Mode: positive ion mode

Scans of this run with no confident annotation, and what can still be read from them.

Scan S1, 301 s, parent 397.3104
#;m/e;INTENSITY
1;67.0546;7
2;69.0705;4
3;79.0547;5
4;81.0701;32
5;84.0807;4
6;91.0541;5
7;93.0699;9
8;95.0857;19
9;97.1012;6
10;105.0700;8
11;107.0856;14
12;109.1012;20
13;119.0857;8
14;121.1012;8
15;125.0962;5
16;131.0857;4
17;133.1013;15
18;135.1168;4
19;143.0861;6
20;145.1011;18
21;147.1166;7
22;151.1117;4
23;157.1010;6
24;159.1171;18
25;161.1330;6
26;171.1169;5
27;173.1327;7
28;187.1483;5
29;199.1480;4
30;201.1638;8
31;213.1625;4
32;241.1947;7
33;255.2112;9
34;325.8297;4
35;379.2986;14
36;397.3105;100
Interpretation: By mass alone: 173.1327 C13H17+, 171.1169 C13H15+, 161.1330 C12H17+, 159.1171 C12H15+, 157.1010 C12H13+, 151.1117 C10H15O+, 147.1166 C11H15+, 145.1011 C11H13+, 143.0861 C11H11+, 135.1168 C10H15+, 133.1013 C10H13+, 131.0857 C10H11+, 125.0962 C8H13O+, 121.1012 C9H13+, 119.0857 C9H11+, 109.1012 C8H13+, 107.0856 C8H11+, 105.0700 C8H9+, 97.1012 C7H13+, 95.0857 C7H11+, 93.0699 C7H9+, 91.0541 C7H7+, 84.0807 C5H10N+, 81.0701 C6H9+, 79.0547 C6H7+, 69.0705 C5H9+, 67.0546 C5H7+. Commonly read as 91.0541 (benzyl or tropylium), though other structures fit. Formula: undetermined. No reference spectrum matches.

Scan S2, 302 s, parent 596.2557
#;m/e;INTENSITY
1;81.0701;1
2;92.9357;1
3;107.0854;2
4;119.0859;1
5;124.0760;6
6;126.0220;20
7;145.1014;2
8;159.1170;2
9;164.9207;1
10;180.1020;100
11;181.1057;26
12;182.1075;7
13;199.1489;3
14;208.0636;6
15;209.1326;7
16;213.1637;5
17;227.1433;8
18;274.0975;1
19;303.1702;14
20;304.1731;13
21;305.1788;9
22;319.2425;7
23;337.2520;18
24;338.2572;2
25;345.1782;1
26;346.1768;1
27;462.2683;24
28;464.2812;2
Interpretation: Ion formula probably C26H46NO10S2+.
Assigned peaks: 124.0760: C7H10NO+; 126.0220: C2H8NO3S+; 180.1020: C10H14NO2+; 208.0636: C7H14NO4S+; 209.1326: C16H17+; 213.1637: C16H21+; 227.1433: C16H19O+; 304.1731: C18H26NOS+; 305.1788: C15H29O4S+; 319.2425: C24H31+; 337.2520: C24H33O+; 462.2683: C22H40NO9+

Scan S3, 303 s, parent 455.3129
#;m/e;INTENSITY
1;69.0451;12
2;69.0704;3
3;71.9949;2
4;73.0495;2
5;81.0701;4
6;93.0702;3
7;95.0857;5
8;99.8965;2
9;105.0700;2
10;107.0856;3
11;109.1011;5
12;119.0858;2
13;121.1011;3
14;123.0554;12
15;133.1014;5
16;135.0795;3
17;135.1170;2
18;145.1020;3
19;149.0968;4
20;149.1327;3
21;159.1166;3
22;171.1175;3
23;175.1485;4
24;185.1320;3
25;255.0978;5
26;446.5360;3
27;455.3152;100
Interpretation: Ion formula probably C27H44NaO4+.
Ranked candidates for C27H44O4 [M+Na]+: 7% Calcitetrol, C=C1C(=CC=C2CCCC3(C)C2CCC3C(C)CCC(O)C(C)(C)O)CC(O)CC1O; 4% 1alpha,23S,25-trihydroxycholecalciferol, C=C1C(=CC=C2CCCC3(C)C2CCC3C(C)CC(O)CC(C)(C)O)CC(O)CC1O; 89% other
Assigned peaks: 69.0704: C5H9+; 81.0701: C6H9+; 93.0702: C7H9+; 95.0857: C7H11+; 105.0700: C8H9+; 107.0856: C8H11+; 109.1011: C8H13+; 119.0858: C9H11+; 121.1011: C9H13+; 133.1014: C10H13+; 135.1170: C10H15+; 145.1020: C11H13+; 149.0968: C10H13O+; 149.1327: C11H17+; 159.1166: C12H15+; 171.1175: C13H15+; 175.1485: C13H19+; 185.1320: C14H17+; 455.3152: precursor

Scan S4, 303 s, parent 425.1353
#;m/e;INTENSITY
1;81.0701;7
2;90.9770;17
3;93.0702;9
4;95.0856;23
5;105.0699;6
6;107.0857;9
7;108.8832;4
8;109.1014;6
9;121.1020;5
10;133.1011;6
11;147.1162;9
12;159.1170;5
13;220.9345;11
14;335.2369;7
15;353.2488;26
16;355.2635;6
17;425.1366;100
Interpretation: C22H26KO6+; most likely C22H26O6 as [M+K]+. No structure assigned. Another ion of the same compound would help confirm this.
Assigned peaks: 81.0701: C6H9+; 93.0702: C7H9+; 95.0856: C7H11+; 105.0699: C8H9+; 107.0857: C8H11+; 109.1014: C8H13+; 121.1020: C9H13+; 133.1011: C10H13+; 147.1162: C11H15+; 159.1170: C12H15+; 425.1366: precursor

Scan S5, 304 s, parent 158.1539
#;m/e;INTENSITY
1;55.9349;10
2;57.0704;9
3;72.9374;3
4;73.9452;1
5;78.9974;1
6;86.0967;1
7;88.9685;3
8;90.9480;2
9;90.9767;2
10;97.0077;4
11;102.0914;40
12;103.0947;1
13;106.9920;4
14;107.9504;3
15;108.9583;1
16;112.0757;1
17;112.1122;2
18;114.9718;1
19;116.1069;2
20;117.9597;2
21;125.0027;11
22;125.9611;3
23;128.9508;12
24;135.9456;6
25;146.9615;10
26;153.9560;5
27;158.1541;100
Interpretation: C9H20NO+; most likely C9H19NO as [M+H]+. No structure assigned.

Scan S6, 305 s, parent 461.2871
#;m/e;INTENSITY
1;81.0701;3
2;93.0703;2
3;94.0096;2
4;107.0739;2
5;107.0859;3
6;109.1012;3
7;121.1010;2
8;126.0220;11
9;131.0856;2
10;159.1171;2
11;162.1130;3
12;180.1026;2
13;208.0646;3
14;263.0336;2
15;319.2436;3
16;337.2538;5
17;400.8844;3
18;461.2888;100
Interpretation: The ion is C25H42NaO6+. Another ion of the same compound would help confirm this.

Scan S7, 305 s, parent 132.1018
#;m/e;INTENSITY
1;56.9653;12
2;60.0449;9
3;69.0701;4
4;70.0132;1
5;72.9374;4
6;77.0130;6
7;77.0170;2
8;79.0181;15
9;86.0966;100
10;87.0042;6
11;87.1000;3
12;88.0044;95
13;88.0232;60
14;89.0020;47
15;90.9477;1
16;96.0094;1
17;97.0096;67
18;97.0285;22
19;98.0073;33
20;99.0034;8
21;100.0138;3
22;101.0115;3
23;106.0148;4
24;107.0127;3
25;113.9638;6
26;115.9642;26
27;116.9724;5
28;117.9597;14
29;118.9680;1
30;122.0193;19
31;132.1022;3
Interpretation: C6H14NO2+; most likely C6H13NO2 as [M+H]+. No structure assigned. Some main peaks are unassigned, so the spectrum may be mixed.

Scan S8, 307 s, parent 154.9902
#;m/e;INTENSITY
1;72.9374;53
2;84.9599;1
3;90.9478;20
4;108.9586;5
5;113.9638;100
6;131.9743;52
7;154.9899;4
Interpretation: Reads as inorganic or metal-containing ion.

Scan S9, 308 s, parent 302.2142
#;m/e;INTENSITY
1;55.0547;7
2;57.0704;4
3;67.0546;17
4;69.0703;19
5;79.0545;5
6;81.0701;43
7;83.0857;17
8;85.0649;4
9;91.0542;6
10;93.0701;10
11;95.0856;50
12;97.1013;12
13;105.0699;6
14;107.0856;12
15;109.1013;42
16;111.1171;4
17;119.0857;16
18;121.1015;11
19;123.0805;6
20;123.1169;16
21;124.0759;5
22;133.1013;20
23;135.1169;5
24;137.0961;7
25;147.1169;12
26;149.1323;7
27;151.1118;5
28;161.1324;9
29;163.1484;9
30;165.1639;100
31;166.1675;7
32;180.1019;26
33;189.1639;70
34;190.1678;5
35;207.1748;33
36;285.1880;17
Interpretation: Precursor loses NH3 to 285.1880. Formula candidates: C16H32NO2S+ (95% of fragment height). Assuming C16H32NO2S+: peaks explained: 285.1880 C16H29O2S+, 207.1748 C14H23O+, 189.1639 C14H21+, 165.1639 C12H21+, 163.1484 C12H19+, 161.1324 C12H17+, 151.1118 C10H15O+, 149.1323 C11H17+, 147.1169 C11H15+, 137.0961 C9H13O+, 135.1169 C10H15+, 133.1013 C10H13+, 124.0759 C7H10NO+, 123.1169 C9H15+, 123.0805 C8H11O+, 121.1015 C9H13+, 119.0857 C9H11+, 109.1013 C8H13+, 107.0856 C8H11+, 105.0699 C8H9+, 97.1013 C7H13+, 95.0856 C7H11+, 93.0701 C7H9+, 91.0542 C7H7+, 85.0649 C5H9O+, 83.0857 C6H11+, 81.0701 C6H9+, 79.0545 C6H7+, 69.0703 C5H9+, 67.0546 C5H7+, 57.0704 C4H9+, 55.0547 C4H7+. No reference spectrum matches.

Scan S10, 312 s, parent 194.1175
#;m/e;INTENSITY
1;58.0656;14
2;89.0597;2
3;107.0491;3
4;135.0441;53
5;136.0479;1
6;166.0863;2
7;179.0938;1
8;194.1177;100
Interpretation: [M]+ of C11H16NO2; best candidate, uncertain: (4-carboxyphenyl)methyl-trimethylazanium, C[N+](C)(C)Cc1ccc(C(=O)O)cc1.
Ranked candidates for C11H16NO2 [M]+: 58% (4-carboxyphenyl)methyl-trimethylazanium, C[N+](C)(C)Cc1ccc(C(=O)O)cc1; 6% (3-carboxyphenyl)methyl-trimethylazanium, C[N+](C)(C)Cc1cccc(C(=O)O)c1; 36% other
Assigned peaks: 58.0656: C3H8N+; 107.0491: C7H7O+; 135.0441: C8H7O2+; 194.1177: precursor

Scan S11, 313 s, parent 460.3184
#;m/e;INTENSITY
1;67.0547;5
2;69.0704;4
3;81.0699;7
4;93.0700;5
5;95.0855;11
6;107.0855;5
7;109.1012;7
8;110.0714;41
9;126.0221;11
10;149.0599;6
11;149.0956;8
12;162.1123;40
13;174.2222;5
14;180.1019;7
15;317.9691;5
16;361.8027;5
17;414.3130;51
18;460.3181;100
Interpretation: Precursor loses CH2O2 to 414.3130. By mass alone: 110.0714 C5H8N3+, 109.1012 C8H13+, 107.0855 C8H11+, 95.0855 C7H11+, 93.0700 C7H9+, 81.0699 C6H9+, 69.0704 C5H9+, 67.0547 C5H7+. Commonly read as 110.0714 (histidine immonium), though other structures fit. Formula candidates: C26H42N3O4+ (82% of fragment height). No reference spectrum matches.

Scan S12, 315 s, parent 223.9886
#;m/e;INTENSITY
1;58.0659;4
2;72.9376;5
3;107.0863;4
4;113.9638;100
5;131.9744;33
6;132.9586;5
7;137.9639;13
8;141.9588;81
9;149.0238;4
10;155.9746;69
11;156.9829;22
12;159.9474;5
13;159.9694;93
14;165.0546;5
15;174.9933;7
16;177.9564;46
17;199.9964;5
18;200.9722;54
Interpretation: Reads as inorganic or metal-containing ion.

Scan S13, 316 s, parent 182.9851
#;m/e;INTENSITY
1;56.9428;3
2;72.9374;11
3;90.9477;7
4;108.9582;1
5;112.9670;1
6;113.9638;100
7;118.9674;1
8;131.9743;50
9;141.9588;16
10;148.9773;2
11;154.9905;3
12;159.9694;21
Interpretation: Reads as inorganic or metal-containing ion.

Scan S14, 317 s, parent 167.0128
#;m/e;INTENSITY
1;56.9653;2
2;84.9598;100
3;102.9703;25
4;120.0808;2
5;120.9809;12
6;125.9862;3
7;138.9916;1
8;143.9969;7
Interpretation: Reads as inorganic or metal-containing ion.

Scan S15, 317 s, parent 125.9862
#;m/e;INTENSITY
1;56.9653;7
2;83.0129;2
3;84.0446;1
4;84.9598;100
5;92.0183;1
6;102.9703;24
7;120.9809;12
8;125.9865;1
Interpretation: Probably not a sample metabolite as such: calcium adduct ion, CaC3H4NO2+.

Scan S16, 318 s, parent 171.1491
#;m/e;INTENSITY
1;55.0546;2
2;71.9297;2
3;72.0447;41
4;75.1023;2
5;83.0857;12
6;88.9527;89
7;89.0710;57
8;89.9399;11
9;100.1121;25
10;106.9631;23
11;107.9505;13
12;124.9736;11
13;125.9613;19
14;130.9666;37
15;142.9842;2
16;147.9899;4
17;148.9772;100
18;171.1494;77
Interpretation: C9H19N2O+; most likely C9H18N2O as [M+H]+. No structure assigned. Some main peaks are unassigned, so the spectrum may be mixed.
